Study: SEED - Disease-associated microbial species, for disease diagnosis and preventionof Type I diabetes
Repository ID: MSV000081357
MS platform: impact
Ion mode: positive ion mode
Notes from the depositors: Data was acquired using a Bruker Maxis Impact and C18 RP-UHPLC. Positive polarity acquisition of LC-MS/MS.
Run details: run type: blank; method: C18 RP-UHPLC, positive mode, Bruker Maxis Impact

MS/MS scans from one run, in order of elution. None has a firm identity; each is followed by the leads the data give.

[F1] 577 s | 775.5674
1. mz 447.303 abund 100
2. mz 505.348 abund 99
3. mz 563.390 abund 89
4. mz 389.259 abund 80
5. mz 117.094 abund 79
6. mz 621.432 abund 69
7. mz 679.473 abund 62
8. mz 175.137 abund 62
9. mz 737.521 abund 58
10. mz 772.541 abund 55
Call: Formula: undetermined. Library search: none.

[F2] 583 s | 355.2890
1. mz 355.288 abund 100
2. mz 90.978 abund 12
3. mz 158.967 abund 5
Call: Ion formula probably C21H39O4+. Possibly formed in the source.

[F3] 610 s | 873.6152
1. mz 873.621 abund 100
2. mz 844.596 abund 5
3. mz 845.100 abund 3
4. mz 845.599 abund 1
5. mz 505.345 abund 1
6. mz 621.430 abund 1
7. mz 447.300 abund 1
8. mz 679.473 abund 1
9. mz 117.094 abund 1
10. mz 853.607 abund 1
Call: Mass differences fit HF to 853.607. Formula: undetermined. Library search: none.

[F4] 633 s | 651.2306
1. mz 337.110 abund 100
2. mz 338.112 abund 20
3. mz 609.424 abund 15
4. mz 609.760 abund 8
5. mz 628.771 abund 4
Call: Formula candidates: C31H39O15+ 0.14. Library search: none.

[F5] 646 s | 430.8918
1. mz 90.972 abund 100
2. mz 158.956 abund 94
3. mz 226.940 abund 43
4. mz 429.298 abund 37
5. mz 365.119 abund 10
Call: Likely inorganic or metal-containing ion. Estimated probability 0.80.

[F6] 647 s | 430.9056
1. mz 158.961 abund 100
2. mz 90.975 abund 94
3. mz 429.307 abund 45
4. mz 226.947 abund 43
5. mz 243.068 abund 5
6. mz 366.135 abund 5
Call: Likely inorganic or metal-containing ion. Estimated probability 0.80.

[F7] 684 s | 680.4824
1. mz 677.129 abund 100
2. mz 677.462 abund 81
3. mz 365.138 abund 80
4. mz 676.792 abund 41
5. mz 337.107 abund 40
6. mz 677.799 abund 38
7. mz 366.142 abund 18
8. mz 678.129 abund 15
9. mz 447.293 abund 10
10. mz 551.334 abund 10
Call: Ion formula probably C42H67NO4P+. This ion alone may not settle the call.

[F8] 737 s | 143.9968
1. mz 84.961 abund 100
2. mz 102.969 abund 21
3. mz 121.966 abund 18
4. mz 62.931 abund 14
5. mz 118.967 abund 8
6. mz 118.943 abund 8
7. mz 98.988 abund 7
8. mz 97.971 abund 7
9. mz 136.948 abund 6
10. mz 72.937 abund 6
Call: Likely inorganic or metal-containing ion. Estimated probability 0.80.
